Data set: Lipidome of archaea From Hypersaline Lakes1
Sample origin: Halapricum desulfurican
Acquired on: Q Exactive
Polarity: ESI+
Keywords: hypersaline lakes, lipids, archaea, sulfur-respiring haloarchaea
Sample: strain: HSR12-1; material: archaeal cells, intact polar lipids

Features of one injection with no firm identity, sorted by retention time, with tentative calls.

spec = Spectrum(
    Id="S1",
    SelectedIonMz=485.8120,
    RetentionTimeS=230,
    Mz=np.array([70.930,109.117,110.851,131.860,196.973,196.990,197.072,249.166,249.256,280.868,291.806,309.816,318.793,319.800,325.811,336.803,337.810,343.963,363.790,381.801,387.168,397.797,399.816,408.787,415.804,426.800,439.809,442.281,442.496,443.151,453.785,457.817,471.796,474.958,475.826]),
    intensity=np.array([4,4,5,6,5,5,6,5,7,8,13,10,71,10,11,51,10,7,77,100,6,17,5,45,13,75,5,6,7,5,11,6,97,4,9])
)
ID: Likely inorganic or metal-containing ion. (p = 0.80)

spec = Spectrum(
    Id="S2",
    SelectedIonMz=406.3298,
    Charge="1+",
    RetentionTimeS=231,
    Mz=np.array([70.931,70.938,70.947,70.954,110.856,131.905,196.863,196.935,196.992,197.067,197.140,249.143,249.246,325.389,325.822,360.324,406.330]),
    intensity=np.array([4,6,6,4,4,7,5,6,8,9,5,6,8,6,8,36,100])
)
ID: Ion formula probably C23H45NNaO3+. This ion alone may not settle the call.

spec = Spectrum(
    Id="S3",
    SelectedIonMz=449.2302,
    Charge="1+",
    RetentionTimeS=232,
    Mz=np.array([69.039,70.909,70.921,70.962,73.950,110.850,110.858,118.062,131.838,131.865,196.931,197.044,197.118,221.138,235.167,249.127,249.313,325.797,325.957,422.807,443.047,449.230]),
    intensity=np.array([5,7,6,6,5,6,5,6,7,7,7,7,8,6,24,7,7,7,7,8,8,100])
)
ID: Ion formula C26H34NaO5+; adduct and structure open. This ion alone may not settle the call.

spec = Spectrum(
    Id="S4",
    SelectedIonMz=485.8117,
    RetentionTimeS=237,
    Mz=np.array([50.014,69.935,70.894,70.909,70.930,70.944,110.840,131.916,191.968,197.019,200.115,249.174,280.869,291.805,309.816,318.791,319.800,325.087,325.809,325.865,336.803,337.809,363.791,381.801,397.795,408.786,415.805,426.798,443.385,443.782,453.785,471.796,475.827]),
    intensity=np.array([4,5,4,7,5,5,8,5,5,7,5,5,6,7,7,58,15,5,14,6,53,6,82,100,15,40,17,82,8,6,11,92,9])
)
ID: Likely inorganic or metal-containing ion. (p = 0.80)

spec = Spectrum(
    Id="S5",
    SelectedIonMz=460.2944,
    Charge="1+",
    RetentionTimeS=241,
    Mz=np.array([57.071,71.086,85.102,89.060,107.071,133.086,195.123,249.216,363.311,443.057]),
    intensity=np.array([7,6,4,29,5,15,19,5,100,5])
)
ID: Ion formula C20H46NO8S+; adduct and structure open.

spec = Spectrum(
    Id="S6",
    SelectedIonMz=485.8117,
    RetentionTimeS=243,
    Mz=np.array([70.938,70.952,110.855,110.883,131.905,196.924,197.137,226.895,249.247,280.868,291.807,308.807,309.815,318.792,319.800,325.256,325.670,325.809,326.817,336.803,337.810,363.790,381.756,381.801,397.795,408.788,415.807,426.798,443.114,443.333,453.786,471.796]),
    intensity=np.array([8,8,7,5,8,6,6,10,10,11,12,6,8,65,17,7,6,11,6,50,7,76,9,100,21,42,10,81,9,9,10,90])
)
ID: Likely inorganic or metal-containing ion. (p = 0.80)

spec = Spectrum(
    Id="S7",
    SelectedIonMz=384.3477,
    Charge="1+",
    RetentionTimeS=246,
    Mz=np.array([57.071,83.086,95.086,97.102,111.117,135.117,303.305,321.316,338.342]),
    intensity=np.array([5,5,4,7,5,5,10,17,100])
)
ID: Ion formula C23H46NO3+; adduct and structure open.

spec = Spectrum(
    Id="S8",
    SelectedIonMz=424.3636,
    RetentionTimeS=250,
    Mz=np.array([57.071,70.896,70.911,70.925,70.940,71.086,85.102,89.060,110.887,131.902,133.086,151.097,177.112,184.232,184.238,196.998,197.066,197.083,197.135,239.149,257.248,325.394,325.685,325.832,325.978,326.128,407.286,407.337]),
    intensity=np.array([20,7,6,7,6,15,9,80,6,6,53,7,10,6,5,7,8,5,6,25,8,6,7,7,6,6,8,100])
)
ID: Ion formula C22H50NO6+; adduct and structure open. Class: Organooxygen compounds. (p = 1.00).
Peaks: 57.071 C4H9+; 71.086 C5H11+; 85.102 C6H13+; 151.097 C6H15O4+

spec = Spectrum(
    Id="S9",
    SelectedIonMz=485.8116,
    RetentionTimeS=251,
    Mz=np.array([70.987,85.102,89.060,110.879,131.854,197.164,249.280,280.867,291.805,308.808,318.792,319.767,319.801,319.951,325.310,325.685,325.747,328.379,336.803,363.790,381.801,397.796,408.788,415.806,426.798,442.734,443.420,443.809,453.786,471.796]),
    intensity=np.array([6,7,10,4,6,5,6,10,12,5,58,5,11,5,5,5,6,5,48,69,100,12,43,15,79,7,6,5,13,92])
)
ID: Likely inorganic or metal-containing ion. (p = 0.80)

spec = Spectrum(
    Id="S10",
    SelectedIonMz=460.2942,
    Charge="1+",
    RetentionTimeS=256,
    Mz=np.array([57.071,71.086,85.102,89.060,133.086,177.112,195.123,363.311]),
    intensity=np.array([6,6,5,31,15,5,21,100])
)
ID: Ion formula C20H46NO8S+; adduct and structure open.

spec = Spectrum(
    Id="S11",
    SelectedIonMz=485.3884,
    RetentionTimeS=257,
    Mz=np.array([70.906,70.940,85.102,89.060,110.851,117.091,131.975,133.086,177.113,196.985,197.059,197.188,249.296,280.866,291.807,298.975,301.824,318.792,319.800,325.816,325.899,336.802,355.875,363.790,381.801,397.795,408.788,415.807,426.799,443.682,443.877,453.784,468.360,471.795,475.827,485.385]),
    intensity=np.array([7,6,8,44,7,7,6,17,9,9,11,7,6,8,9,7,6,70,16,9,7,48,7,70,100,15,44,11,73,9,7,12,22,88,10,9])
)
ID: Ion formula C24H54NO8+; adduct and structure open. What was isolated is the M+1 isotope of that ion.

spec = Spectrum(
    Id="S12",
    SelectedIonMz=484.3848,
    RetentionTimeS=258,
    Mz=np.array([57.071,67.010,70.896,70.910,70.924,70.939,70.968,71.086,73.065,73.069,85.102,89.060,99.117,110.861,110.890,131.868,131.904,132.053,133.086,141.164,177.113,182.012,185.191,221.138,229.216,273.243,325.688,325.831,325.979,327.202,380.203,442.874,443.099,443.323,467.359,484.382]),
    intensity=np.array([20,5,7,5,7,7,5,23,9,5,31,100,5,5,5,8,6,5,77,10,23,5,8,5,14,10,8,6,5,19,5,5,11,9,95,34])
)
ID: [M+NH4]+ of C24H50O8; a weak lead is CCCCCCCCCCOCCOCCOCCOCCOCCOCCOCCO or something close to it. Class: Organooxygen compounds. (p = 0.64).
Peaks: 57.071 C4H9+; 71.086 C5H11+; 73.065 C4H9O+; 85.102 C6H13+; 89.060 C4H9O2+; 99.117 C7H15+; 133.086 C6H13O3+; 141.164 C10H21+; 177.113 C8H17O4+; 185.191 C12H25O+; 229.216 C14H29O2+; 467.359 C24H51O8+ loss of NH3; 484.382 C24H54NO8+ (precursor)
Chance of each structure for C24H50O8 [M+NH4]+: CCCCCCCCCCOCCOCCOCCOCCOCCOCCOCCO, p=64%; something else, p=36%

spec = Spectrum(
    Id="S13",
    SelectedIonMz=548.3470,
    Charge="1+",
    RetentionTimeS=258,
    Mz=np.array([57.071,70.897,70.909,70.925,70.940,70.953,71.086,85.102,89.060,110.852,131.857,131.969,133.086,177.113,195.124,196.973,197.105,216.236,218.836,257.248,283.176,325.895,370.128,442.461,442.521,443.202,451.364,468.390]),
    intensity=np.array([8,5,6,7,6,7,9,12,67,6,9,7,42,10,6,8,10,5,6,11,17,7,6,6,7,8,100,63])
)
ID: Ion formula C24H54NO10S+; adduct and structure open. Class: Organic sulfuric acids and derivatives. (p = 0.97).
Peaks: 57.071 C4H9+; 71.086 C5H11+; 85.102 C6H13+; 89.060 C4H9O2+; 133.086 C6H13O3+; 177.113 C8H17O4+; 195.124 C8H19O5+; 197.105 C10H15NO3+•; 257.248 C16H33O2+; 283.176 C12H27O7+

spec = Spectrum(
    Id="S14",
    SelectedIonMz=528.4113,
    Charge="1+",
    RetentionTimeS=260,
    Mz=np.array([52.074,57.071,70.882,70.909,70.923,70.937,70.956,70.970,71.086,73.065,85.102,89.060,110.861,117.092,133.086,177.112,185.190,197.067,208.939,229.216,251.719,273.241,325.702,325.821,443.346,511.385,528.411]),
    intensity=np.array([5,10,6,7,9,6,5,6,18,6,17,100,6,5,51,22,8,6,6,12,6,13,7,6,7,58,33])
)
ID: [M+NH4]+ of C26H54O9; a weak lead is CCCCCCCCCCOCCOCCOCCOCCOCCOCCOCCOCCO or something close to it. Class: Organooxygen compounds. (p = 0.51).
Peaks: 57.071 C4H9+; 71.086 C5H11+; 73.065 C4H9O+; 85.102 C6H13+; 89.060 C4H9O2+; 117.092 C6H13O2+; 133.086 C6H13O3+; 177.112 C8H17O4+; 185.190 C12H25O+; 197.067 C6H13O7+; 528.411 C26H58NO9+ (precursor)
Chance of each structure for C26H54O9 [M+NH4]+: CCCCCCCCCCOCCOCCOCCOCCOCCOCCOCCOCCO, p=51%; something else, p=49%

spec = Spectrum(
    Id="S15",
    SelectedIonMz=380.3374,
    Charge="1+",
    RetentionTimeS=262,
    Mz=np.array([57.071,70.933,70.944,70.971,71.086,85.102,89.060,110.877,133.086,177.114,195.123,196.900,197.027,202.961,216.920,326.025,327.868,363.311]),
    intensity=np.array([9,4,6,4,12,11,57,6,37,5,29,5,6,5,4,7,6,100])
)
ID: Ion formula C20H46NO5+; adduct and structure open. Class: Organooxygen compounds. (p = 1.00).
Peaks: 57.071 C4H9+; 71.086 C5H11+; 85.102 C6H13+; 195.123 C8H19O5+

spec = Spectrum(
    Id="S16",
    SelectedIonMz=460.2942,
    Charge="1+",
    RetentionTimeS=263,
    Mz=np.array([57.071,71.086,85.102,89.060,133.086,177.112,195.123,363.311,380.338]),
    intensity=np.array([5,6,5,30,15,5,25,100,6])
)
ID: Ion formula C20H46NO8S+; adduct and structure open.
